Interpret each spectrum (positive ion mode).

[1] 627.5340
95.0823 [67]; 97.1003 [67] (C7H13+); 107.0845 [67] (C8H11+); 117.0626 [67]; 133.1053 [67]; 163.1465 [67] (C12H19+); 184.0723 [67]; 185.1223 [67]; 203.1761 [135]; 267.2565 [67]; 267.2748 [67]; 339.2906 [202] (C21H39O3+); 341.3022 [337] (C21H41O3+); 341.3177 [270] (C25H41+); 341.3333 [135]; 395.3098 [135]; 508.3602 [135]; 508.3887 [67]; 627.5327 [999] (precursor)
-> Ion formula probably C41H71O4+. RT 2.9 min.

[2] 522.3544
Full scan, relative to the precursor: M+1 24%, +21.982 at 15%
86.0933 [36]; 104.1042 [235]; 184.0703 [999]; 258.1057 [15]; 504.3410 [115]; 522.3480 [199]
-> Ion formula C26H53NO7P+; adduct and structure open. This scan alone may not settle the call. RT 2.9 min.

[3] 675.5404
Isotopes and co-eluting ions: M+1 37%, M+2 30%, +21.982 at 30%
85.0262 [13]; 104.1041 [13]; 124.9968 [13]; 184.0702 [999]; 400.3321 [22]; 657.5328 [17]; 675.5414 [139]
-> Ion formula C37H76N2O6P+; adduct and structure open. RT 2.8 min.

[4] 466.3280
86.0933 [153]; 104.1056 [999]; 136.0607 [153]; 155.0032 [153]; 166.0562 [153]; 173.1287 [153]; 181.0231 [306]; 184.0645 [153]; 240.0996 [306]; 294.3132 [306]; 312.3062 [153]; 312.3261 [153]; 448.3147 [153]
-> Losses from the precursor: H2O to 448.3147. Small ions: 104.1056 C5H14NO+. Often a marker: 104.1056 (choline); isomers are possible. RT 2.9 min.

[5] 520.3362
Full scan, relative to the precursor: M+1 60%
86.0920 [123]; 104.1027 [492]; 104.1085 [123]; 136.0591 [615] (C4H10NO4+); 137.0591 [123] (C8H9O2+); 184.0474 [123]; 184.0722 [999] (C5H15NO4P+); 264.2577 [123]; 280.2805 [123]; 398.1589 [246]; 467.2917 [246] (C26H44O5P+ loss of 2 H2O + NH3); 502.3296 [123] (C26H49NO6P+ loss of H2O); 502.4713 [123]; 520.3331 [369] (precursor)
-> Likely formula C26H50NO7P ([M+H]+, ion C26H51NO7P+). RT 2.9 min.

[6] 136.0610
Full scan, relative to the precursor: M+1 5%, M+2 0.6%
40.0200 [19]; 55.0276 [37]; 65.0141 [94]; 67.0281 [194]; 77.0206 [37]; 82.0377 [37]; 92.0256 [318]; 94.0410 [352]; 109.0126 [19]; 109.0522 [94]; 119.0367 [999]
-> Ion formula C5H6N5+; adduct and structure open. RT 2.9 min.

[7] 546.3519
104.1071 [315] (C5H14NO+); 136.0658 [105]; 151.0954 [52] (C6H15O4+); 184.0762 [999] (C12H10NO+); 185.0651 [52]; 186.0663 [52]; 258.1082 [52] (C8H21NO6P+); 258.1240 [52] (C12H21NO3P+); 310.7515 [52]; 528.3005 [52]; 528.3393 [157] (C28H51NO6P+ loss of H2O); 528.3716 [157]; 546.3489 [399] (precursor)
-> Tentatively the lipid LPC 20:3 (C28H52NO7P, [M+H]+). RT 2.9 min.

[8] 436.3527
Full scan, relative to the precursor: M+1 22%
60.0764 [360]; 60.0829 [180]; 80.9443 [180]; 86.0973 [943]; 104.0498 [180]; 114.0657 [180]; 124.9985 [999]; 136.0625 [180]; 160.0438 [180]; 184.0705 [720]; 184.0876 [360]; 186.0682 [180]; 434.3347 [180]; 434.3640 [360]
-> Likely formula C23H50NO4P ([M+H]+, ion C23H51NO4P+). RT 2.9 min.

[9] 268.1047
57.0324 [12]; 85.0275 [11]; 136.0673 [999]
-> Ion formula C10H14N5O4+; adduct and structure open. This scan alone may not settle the call. Some main peaks are unassigned, so the spectrum may be mixed. RT 2.9 min.

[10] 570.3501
89.0560 [57]; 104.1056 [286] (C5H14NO+); 105.1102 [57]; 133.0841 [57]; 177.1175 [115]; 184.0722 [999] (C5H15NO4P+); 186.0699 [115]; 299.1082 [115]; 312.1176 [57] (C11H23NO7P+); 371.2191 [172] (C16H36O7P+ loss of C14H17N); 435.1458 [57]; 552.3293 [172]; 552.3624 [172]; 568.3387 [57]; 570.3505 [549] (precursor)
-> Ion formula probably C30H53NO7P+. RT 2.9 min.

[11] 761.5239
86.0986 [67]; 184.0761 [999] (C12H10NO+); 185.0841 [200]; 185.0898 [67]; 684.4499 [67]; 702.4186 [67]; 702.4484 [67] (C40H65NO7P+ loss of C3H9N); 743.5386 [133]
-> Probably SM 38:8;O3, C43H73N2O7P, as [M+H]+. This scan alone may not settle the call. The spectrum may be mixed. RT 2.9 min.

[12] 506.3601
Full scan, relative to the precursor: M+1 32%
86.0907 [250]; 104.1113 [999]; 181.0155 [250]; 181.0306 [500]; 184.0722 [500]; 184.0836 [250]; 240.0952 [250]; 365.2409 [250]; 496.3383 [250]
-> Ion formula C26H53NO6P+; adduct and structure open. This scan alone may not settle the call. RT 2.9 min.

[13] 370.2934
60.0795 [81] (C3H10N+); 69.0671 [41]; 81.0631 [41]; 85.0275 [999] (C4H5O2+); 109.1035 [41]; 114.0610 [162]; 121.0938 [41]; 135.1100 [41]; 136.0492 [41]; 144.0945 [41]; 144.1080 [41]; 191.1686 [41]; 240.2215 [81]; 240.2345 [81]; 311.2145 [41]; 370.2883 [122]
-> Likely formula C21H40NO4 ([M]+, ion C21H40NO4+). This scan alone may not settle the call. RT 2.8 min.

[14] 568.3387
60.0785 [31]; 86.0894 [31]; 86.0985 [93]; 104.1085 [452]; 136.0673 [31]; 184.0741 [999]; 258.1215 [62]; 385.2603 [31]; 385.2824 [31]; 408.1412 [31]; 433.1373 [31]; 550.1980 [31]; 550.2969 [93]; 550.3232 [235] (C30H49NO6P+ loss of H2O); 550.3430 [93]; 550.3727 [62]; 566.5545 [31]
-> Tentatively the lipid LPC 22:6 (C30H50NO7P, [M+H]+). This scan alone may not settle the call. RT 2.9 min.

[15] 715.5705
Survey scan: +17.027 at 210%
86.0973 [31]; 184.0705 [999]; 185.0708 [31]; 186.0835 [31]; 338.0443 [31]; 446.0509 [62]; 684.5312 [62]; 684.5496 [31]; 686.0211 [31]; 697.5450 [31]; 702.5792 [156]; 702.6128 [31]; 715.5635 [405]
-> Ion formula probably C40H80N2O6P+. RT 2.9 min.

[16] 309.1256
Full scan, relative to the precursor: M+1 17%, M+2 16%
54.0325 [32]; 58.9953 [16]; 59.0601 [121] (C2H7N2+); 70.0645 [32]; 72.0783 [16]; 74.0046 [32]; 80.9455 [16]; 82.0288 [16]; 86.0060 [48] (C3H4NS+); 87.0294 [64]; 91.0509 [215] (C2H7N2O2+); 94.0615 [16]; 94.0710 [16]; 95.0699 [16]; 98.0539 [16]; 100.0383 [163] (C4H6NO2+); 102.0342 [64] (C7H4N+); 104.0554 [48]; 111.0882 [16]; 113.0234 [16]; 117.0641 [32]; 128.0505 [999] (C9H6N+ loss of C6H15NO3S); 136.0788 [226] (C5H14NOS+ loss of C10H7NO2); 146.0681 [80]; 164.0505 [80]; 174.0563 [759]; 177.0988 [153]; 263.1190 [97] (C14H19N2OS+ loss of CH2O2)
-> [M+H]+ of C15H20N2O3S, probably benzylpenilloic acid, CC1(C)SC(CNC(=O)Cc2ccccc2)NC1C(=O)O. RT 2.9 min.
Chance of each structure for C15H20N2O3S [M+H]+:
- 0.77 benzylpenilloic acid, CC1(C)SC(CNC(=O)Cc2ccccc2)NC1C(=O)O
- 0.23 something else

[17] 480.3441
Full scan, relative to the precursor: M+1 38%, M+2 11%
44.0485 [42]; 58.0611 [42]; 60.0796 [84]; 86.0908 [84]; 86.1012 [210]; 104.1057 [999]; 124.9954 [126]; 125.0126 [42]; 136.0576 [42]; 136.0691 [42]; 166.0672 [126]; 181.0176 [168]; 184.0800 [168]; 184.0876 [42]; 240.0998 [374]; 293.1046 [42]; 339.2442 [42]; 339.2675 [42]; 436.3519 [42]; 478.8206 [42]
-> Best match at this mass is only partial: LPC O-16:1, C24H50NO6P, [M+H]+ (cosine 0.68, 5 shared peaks). Small ions: 104.1057 C5H14NO+, 60.0796 C3H10N+. Often a marker: 104.1057 (choline); isomers are possible. RT 2.9 min.

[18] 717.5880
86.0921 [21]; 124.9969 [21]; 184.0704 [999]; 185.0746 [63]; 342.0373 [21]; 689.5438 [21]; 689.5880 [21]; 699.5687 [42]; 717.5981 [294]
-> Ion formula C40H82N2O6P+; adduct and structure open. RT 2.9 min.

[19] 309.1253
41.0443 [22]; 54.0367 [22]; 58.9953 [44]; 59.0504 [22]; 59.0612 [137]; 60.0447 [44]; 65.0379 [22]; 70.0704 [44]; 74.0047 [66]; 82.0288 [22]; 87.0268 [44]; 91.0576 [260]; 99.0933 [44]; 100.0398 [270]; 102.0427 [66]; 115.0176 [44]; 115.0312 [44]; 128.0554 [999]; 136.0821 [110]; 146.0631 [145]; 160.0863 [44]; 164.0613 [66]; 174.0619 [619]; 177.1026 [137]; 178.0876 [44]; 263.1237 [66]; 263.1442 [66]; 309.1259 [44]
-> Ion formula C15H21N2O3S+; adduct and structure open. This scan alone may not settle the call. Some main peaks are unassigned, so the spectrum may be mixed. RT 2.9 min.

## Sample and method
Organism or sample type: Homo sapiens
Acquired on: ABI Sciex 6600 TripleTOF
Study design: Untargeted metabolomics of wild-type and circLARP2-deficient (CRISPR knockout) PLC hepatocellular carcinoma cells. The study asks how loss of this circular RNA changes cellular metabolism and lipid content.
Genotype: circLARP2 knockout
Material: Cultured cells
Strain: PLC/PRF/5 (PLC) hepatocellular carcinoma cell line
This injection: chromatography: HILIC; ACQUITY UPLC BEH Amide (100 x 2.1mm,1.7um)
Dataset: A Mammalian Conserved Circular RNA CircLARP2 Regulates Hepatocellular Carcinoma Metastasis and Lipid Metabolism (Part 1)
